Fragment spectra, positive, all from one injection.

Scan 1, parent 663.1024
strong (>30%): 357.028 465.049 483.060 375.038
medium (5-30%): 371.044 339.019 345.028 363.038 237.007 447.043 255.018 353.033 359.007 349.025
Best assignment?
Formula candidates: C29H27O16S+ (score 0.74, explains 91%). Top candidate: [M+H]+ of C29H26O16S. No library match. tR 157 s.

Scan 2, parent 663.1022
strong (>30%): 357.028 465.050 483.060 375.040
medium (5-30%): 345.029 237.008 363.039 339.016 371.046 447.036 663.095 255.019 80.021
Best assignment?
Formula candidates: C29H27O16S+ (score 0.89, explains 96%). Top candidate: [M+H]+ of C29H26O16S. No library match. tR 159 s.

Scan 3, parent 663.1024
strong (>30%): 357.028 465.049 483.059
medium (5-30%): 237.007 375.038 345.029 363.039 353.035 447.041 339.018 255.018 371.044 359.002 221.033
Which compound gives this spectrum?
Formula candidates: C29H27O16S+ (score 0.32, explains 89%). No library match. tR 160 s.

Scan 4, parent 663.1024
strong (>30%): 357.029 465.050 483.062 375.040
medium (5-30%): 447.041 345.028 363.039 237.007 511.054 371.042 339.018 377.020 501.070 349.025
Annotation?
Formula candidates: C29H27O16S+ (score 0.80, explains 91%). Top candidate: [M+H]+ of C29H26O16S. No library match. tR 161 s.

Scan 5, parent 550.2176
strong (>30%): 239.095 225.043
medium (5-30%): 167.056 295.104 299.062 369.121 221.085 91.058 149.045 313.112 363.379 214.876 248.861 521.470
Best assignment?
Likely siloxane background ion. (p = 0.95). tR 164 s.

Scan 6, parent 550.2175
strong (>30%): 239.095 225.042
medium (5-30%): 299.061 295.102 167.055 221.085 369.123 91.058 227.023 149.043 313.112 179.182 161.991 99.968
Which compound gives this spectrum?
Likely siloxane background ion. (p = 0.95). tR 166 s.

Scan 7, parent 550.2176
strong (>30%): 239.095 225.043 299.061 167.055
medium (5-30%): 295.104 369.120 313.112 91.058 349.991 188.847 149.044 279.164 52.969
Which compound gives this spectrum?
Likely siloxane background ion. (p = 0.95). tR 167 s.

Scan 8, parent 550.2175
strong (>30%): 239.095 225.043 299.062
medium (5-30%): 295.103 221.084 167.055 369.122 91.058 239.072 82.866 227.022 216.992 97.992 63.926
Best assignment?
Likely siloxane background ion. (p = 0.95). tR 168 s.

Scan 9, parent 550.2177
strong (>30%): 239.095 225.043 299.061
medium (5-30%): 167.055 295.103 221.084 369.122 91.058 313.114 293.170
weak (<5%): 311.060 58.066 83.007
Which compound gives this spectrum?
Likely siloxane background ion. (p = 0.95). tR 172 s.

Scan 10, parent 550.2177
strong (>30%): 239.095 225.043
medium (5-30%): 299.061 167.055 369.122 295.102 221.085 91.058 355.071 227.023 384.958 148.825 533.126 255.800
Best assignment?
Likely siloxane background ion. (p = 0.95). tR 173 s.

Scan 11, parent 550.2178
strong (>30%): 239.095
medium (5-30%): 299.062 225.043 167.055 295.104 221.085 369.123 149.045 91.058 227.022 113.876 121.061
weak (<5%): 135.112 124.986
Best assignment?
Likely siloxane background ion. (p = 0.95). tR 178 s.

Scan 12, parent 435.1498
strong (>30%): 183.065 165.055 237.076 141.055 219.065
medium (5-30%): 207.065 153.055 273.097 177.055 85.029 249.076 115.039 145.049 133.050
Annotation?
Mass differences fit C6H10O5 to 273.097. Peaks explained: 237.076 C12H13O5+, 183.065 C9H11O4+, 165.055 C9H9O3+, 141.055 C7H9O3+. [M+H]+ of C18H26O12; a weak lead is COc1cc(O)c(C2OC(CO)C(O)C(O)C2OC2OCC(O)(CO)C2O)c(O)c1 or something close to it. Class: Organooxygen compounds. (p = 0.51). tR 188 s.
Structure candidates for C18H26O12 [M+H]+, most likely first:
  COc1cc(O)c(C2OC(CO)C(O)C(O)C2OC2OCC(O)(CO)C2O)c(O)c1 (0.41)
  something else (0.59)

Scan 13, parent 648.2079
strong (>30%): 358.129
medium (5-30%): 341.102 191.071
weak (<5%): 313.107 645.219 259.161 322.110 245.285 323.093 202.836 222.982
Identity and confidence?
C34H34NO12+; most likely C34H33NO12 as [M+H]+. No structure assigned. (p = 0.72). tR 192 s.

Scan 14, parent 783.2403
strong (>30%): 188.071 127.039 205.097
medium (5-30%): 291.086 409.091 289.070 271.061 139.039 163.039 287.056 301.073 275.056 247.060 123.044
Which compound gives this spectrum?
Fragments: 188.071 C11H10NO2+, 127.039 C6H7O3+. Ion formula probably C41H39N2O14+. (p = 0.68). tR 202 s.

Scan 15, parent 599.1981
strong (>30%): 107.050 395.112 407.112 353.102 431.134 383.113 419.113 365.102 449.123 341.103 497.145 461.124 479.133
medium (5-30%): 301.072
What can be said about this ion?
Likely Phloretin + C-Hex, C-Hex, O=C(CCc1ccc(O)cc1)c1c(O)c(C2OC(CO)C(O)C(O)C2O)c(O)c(C2OC(CO)C(O)C(O)C2O)c1O (C27H34O15, [M+H]+). Class: Linear 1,3-diarylpropanoids. (p = 0.75). tR 263 s.
Structure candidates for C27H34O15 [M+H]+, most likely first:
  Phloretin + C-Hex, C-Hex, O=C(CCc1ccc(O)cc1)c1c(O)c(C2OC(CO)C(O)C(O)C2O)c(O)c(C2OC(CO)C(O)C(O)C2O)c1O (0.75)
  O=C(CCc1cc(C2OC(CO)C(O)C(O)C2O)c(O)c(C2OC(CO)C(O)C(O)C2O)c1)c1c(O)cc(O)cc1O (0.04)
  something else (0.21)

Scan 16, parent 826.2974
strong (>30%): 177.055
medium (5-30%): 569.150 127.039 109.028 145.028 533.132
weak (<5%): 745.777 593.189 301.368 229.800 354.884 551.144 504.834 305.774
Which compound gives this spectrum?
Ion formula probably C34H52NO22+. (p = 0.65). tR 268 s.

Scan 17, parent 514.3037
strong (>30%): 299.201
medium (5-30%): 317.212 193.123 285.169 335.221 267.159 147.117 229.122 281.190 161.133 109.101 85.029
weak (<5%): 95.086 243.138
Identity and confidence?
Main product ions: 317.212 C20H29O3+, 285.169 C15H25O5+, 193.123 C12H17O2+. C26H44NO9+; most likely C26H40O9 as [M+NH4]+. No structure assigned. Much of the strong signal is not assigned to this ion. tR 278 s.

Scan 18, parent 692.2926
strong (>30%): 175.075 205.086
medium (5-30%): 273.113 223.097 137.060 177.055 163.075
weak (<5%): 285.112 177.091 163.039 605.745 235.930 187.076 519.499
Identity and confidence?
Formula candidates: C34H46NO14+ (score 0.34, explains 80%). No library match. tR 278 s.

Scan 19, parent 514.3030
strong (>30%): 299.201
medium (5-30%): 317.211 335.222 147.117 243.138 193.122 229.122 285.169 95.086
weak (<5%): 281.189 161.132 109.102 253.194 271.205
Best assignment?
C26H44NO9+; most likely C26H40O9 as [M+NH4]+. No structure assigned. Much of the strong signal is not assigned to this ion. tR 279 s.

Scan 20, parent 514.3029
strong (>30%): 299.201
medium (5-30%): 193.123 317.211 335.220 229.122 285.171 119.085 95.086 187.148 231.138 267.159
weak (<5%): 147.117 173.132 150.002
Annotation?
C26H44NO9+; most likely C26H40O9 as [M+NH4]+. No structure assigned. Much of the strong signal is not assigned to this ion. tR 280 s.

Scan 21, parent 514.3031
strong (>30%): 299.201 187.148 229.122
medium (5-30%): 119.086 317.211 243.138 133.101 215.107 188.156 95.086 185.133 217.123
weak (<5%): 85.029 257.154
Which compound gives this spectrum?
C26H44NO9+; most likely C26H40O9 as [M+NH4]+. No structure assigned. (p = 0.97). tR 282 s.

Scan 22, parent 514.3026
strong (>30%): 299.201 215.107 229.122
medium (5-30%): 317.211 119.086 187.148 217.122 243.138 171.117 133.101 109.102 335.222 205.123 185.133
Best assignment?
C26H44NO9+; most likely C26H40O9 as [M+NH4]+. No structure assigned. (p = 1.00). tR 283 s.

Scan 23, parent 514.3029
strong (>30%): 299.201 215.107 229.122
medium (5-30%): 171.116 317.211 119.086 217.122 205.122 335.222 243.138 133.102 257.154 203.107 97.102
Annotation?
C26H44NO9+; most likely C26H40O9 as [M+NH4]+. No structure assigned. (p = 0.99). tR 285 s.

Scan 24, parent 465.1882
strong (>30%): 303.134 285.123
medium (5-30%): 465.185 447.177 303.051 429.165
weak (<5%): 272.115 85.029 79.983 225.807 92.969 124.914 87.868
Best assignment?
Mass differences fit H2O to 447.177, C6H10O5 to 303.134, C6H12O6 to 285.123. C22H29N2O9+; most likely C22H28N2O9 as [M+H]+. No structure assigned. (p = 0.77). tR 286 s.

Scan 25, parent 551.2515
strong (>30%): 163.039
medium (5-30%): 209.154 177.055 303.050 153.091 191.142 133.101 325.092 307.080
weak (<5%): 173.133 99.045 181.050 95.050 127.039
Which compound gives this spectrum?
Ion formula probably C28H39O11+. (p = 0.51). tR 287 s.

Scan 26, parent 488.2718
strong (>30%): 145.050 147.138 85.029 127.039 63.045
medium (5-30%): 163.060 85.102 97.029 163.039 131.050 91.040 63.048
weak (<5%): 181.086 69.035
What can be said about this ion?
Small ions: 147.138 C8H19O2+, 127.039 C6H7O3+, 85.029 C4H5O2+. No confident formula. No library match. tR 288 s.

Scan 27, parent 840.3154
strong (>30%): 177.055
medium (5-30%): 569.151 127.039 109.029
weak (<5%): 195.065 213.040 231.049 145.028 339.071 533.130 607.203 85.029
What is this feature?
Small ions: 127.039 C6H7O3+, 109.029 C6H5O2+. No confident formula. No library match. tR 288 s.

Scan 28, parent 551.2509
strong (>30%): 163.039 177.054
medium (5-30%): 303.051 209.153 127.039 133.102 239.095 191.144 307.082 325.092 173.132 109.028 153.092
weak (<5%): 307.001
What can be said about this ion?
Main product ions: 177.054 C10H9O3+, 163.039 C9H7O3+. Ion formula probably C28H39O11+. (p = 0.51). tR 289 s.

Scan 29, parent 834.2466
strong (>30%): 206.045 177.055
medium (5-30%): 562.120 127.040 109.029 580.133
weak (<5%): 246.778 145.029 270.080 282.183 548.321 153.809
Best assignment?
Ion formula probably C38H44NO20+. (p = 0.54). tR 292 s.

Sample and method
Species: Elettaria cardamomum
MS platform: Orbitrap Fusion
Sample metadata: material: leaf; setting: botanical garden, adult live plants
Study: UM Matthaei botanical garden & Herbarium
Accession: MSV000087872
